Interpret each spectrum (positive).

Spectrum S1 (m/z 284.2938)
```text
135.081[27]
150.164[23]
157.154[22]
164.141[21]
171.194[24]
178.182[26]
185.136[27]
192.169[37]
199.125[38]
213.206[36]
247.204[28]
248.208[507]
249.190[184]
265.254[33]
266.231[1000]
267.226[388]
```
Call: Best ion formula, uncertain: C18H38NO+. A better scan would help confirm this. Much of the strong signal is not assigned to this ion. Retention 37.9 min.

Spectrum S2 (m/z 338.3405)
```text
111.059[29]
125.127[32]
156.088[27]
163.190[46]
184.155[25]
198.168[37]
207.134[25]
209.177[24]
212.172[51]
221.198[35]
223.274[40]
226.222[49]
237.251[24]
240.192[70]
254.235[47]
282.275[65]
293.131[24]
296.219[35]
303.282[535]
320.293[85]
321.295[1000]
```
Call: The ion is C22H44NO+. A better scan would help confirm this. Retention 38.6 min.

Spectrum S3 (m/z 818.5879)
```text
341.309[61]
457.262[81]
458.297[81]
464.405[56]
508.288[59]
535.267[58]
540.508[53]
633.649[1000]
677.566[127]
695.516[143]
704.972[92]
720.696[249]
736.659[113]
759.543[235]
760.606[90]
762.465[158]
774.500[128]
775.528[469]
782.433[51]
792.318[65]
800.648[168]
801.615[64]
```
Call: Best ion formula, uncertain: C44H85NO10P+. Retention 38.5 min.

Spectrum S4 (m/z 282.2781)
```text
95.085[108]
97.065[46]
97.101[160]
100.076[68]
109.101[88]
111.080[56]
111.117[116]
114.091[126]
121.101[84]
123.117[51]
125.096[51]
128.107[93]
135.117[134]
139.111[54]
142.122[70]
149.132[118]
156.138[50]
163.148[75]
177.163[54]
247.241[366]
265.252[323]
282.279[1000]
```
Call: A weak lead: FA 18:1 amide, C18H35NO, [M+H]+. Estimated probability 0.53. Retention 38.6 min.
Annotated peaks: m/z 95.085 C7H11+; m/z 97.065 C6H9O+; m/z 97.101 C7H13+; m/z 100.076 C5H10NO+; m/z 109.101 C8H13+; m/z 111.080 C7H11O+; m/z 111.117 C8H15+; m/z 114.091 C6H12NO+; m/z 121.101 C9H13+; m/z 123.117 C9H15+; m/z 125.096 C8H13O+; m/z 128.107 C7H14NO+; m/z 135.117 C10H15+; m/z 139.111 C9H15O+; m/z 142.122 C8H16NO+; m/z 149.132 C11H17+; m/z 156.138 C9H18NO+; m/z 247.241 C18H31+ (loss of H2O + NH3); m/z 265.252 C18H33O+ (loss of NH3); m/z 282.279 C18H36NO+ (precursor)

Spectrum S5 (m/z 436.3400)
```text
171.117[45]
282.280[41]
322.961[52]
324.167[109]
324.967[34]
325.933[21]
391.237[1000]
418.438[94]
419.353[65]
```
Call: Best ion formula, uncertain: C26H46NO4+. Much of the strong signal is not assigned to this ion. Retention 38.0 min.

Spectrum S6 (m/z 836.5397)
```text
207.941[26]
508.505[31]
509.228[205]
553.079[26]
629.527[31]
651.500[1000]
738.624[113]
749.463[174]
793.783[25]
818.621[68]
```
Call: C46H79NO10P+; most likely C46H78NO10P as [M+H]+. No structure assigned. Likely class: Glycerophospholipids. A better scan would help confirm this. Estimated probability 0.92. Retention 38.1 min.
Annotated peaks: m/z 509.228 C26H38O8P+; m/z 749.463 C41H68NO9P+•

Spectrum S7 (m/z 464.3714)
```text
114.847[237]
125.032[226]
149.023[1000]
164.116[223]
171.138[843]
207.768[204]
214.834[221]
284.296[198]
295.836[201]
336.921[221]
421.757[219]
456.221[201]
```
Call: The ion is C28H50NO4+. Retention 37.9 min.

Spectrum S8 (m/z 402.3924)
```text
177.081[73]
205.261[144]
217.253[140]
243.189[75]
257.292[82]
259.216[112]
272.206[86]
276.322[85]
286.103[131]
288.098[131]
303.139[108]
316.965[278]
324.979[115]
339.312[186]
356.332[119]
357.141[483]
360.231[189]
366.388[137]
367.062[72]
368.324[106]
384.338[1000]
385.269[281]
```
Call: Best ion formula, uncertain: C24H52NO3+. Much of the strong signal is not assigned to this ion. Retention 39.3 min.

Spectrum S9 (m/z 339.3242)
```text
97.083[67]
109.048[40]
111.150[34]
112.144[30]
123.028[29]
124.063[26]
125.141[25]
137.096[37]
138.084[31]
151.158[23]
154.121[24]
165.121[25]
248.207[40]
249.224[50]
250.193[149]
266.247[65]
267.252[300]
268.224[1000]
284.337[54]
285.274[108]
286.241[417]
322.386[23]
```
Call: The ion is C22H43O2+. A better scan would help confirm this. Much of the strong signal is not assigned to this ion. Retention 39.3 min.

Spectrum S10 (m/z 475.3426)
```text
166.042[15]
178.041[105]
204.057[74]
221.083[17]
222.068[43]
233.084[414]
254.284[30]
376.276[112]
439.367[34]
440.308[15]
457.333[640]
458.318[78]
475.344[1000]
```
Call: Precursor loses NH3 to 458.318, H2O to 457.333. Formula candidates: C29H48ClN2O+ (score 0.10, explains 98%). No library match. Retention 38.3 min.

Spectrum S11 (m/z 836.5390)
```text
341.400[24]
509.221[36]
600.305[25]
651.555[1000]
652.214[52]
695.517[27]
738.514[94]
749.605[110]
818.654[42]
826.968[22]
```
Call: Best ion formula, uncertain: C46H79NO10P+. Likely class: Glycerophospholipids. A better scan would help confirm this. Estimated probability 0.83. Retention 39.3 min.
Annotated peaks: m/z 651.555 C40H75O6+

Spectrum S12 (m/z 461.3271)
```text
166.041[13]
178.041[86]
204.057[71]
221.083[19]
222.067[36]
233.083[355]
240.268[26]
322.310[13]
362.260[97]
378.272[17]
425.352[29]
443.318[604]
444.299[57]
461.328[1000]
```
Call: Precursor loses H2O to 443.318. Formula candidates: C28H46ClN2O+ (score 0.39, explains 93%). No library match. Retention 38.9 min.

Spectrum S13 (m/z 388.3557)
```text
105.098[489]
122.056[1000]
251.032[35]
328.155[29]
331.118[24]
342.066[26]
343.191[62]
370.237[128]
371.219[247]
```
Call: The ion is C26H46NO+. A better scan would help confirm this. Much of the strong signal is not assigned to this ion. Retention 38.5 min.

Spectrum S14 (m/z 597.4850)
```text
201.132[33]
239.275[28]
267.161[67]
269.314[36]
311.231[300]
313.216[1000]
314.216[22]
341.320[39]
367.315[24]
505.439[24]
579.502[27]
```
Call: Best ion formula, uncertain: C39H65O4+. Estimated probability 0.55. Retention 39.3 min.
Annotated peaks: m/z 313.216 C21H29O2+
Ranked candidates for C39H64O4 [M+H]+: CCC=CCC=CCC=CCC=CCC=CCC=CCCC(=O)OC(CCCCCCCCCCCCCC)CC(=O)O 0.10; CCC=CCC=CCC=CCC=CCC=CCC=CCCC(=O)OC(CCCCCCCCCCCCCCC)C(=O)O 0.06; none of these 0.84

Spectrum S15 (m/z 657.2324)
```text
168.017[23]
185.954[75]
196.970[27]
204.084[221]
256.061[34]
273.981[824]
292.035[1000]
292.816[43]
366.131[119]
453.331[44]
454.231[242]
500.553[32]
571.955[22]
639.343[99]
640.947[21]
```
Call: [M+H-H2O]+ of C25H42N2O19; a weak lead is 3'-SLN, CC(=O)NC1C(O)OC(CO)C(OC2OC(CO)C(O)C(OC3(C(=O)O)CC(O)C(NC(C)=O)C(C(O)C(O)CO)O3)C2O)C1O or something close to it. Estimated probability 0.56. Retention 38.7 min.
Annotated peaks: m/z 366.131 C18H22O8+•; m/z 454.231 C22H34N2O8+•

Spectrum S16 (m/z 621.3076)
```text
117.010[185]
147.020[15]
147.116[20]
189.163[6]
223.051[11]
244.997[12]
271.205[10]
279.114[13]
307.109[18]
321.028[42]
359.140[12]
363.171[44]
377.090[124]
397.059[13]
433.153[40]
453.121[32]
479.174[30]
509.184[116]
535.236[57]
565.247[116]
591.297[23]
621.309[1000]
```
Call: C33H51O7P2+; most likely C33H50O7P2 as [M+H]+. No structure assigned. A better scan would help confirm this. Estimated probability 0.74. Retention 37.9 min.
Annotated peaks: m/z 147.020 C5H8O3P+; m/z 147.116 C11H15+; m/z 223.051 C11H12O3P+; m/z 244.997 C5H11O7P2+; m/z 271.205 C19H27O+; m/z 279.114 C15H20O3P+; m/z 307.109 C16H20O4P+; m/z 321.028 C11H15O7P2+; m/z 377.090 C15H23O7P2+; m/z 397.059 C17H19O7P2+; m/z 433.153 C19H31O7P2+; m/z 453.121 C21H27O7P2+; m/z 479.174 C24H33O6P2+; m/z 509.184 C25H35O7P2+; m/z 535.236 C28H41O6P2+ (loss of C5H10O); m/z 565.247 C29H43O7P2+ (loss of C4H8); m/z 591.297 C32H49O6P2+ (loss of CH2O); m/z 621.309 C33H51O7P2+ (precursor)
Ranked candidates for C33H50O7P2 [M+H]+: CC(C)(C)c1ccc(OP2OCC3(CO2)COP(=O)(Oc2ccc(C(C)(C)C)cc2C(C)(C)C)OC3)c(C(C)(C)C)c1 0.26; CC(C)(C)c1ccc(OP2(=O)OCC3(CO2)COP(=O)(c2ccc(C(C)(C)C)cc2C(C)(C)C)OC3)c(C(C)(C)C)c1 (in silico) 0.03; none of these 0.71

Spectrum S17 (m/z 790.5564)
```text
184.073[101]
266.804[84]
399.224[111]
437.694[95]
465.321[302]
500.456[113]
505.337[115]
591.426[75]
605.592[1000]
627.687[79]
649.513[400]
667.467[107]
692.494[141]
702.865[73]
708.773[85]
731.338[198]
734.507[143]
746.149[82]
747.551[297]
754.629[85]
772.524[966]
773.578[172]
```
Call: Best ion formula, uncertain: C42H81NO10P+. Likely class: Glycerophospholipids. Estimated probability 0.58. Retention 38.8 min.
Annotated peaks: m/z 184.073 C5H15NO4P+; m/z 465.321 C27H45O6+; m/z 649.513 C36H74O7P+; m/z 747.551 C41H80O9P+ (loss of HNCO); m/z 772.524 C42H77O10P+•

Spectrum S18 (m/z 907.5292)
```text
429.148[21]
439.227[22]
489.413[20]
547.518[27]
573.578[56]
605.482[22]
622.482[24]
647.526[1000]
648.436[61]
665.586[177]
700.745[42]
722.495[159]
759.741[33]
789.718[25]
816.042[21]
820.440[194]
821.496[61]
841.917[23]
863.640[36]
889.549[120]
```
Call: Best ion formula, uncertain: C49H80O13P+. A better scan would help confirm this. Estimated probability 0.72. Retention 38.7 min.
Annotated peaks: m/z 647.526 C40H71O6+; m/z 665.586 C45H77O3+; m/z 722.495 C41H70O10+•; m/z 821.496 C45H74O11P+ (loss of C4H6O2)

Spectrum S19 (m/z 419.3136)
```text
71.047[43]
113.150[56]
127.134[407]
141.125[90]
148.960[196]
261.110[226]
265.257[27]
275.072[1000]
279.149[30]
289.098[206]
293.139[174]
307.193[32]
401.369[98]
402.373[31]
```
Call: The ion is C26H43O4+. A better scan would help confirm this. Much of the strong signal is not assigned to this ion. Retention 38.9 min.

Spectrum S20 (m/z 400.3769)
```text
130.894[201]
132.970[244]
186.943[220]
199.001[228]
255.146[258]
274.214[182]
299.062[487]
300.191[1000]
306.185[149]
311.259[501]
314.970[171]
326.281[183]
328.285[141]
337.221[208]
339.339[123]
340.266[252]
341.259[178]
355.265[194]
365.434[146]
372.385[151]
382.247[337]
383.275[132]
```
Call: Best ion formula, uncertain: C24H50NO3+. Much of the strong signal is not assigned to this ion. Retention 37.7 min.

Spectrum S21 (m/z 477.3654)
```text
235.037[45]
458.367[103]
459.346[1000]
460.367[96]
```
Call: Best ion formula, uncertain: C28H49N2O4+. A better scan would help confirm this. Much of the strong signal is not assigned to this ion. Retention 38.3 min.

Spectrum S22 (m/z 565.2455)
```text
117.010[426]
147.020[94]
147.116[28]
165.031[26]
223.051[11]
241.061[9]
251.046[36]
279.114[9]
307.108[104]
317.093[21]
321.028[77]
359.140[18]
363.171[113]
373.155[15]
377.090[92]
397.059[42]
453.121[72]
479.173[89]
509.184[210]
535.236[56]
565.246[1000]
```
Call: Precursor loses CH2O to 535.236, C4H8 to 509.184. Fragments with one fitting formula: 147.116 C11H15+. No confident formula. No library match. Retention 37.8 min.

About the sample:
Source: Mus musculus
Instrument: LTQ Orbitrap Velos
Sample: extract: MPLEx chloroform/methanol, lipid phase; time: 1 days; strain: C57BL/6J; material: brain cortex; method: LC-MS/MS lipidomics, positive mode, C18 150 mm; treatment: mock (PBS)
Title: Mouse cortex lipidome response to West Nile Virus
Tags: omics, lipidomics, WNV
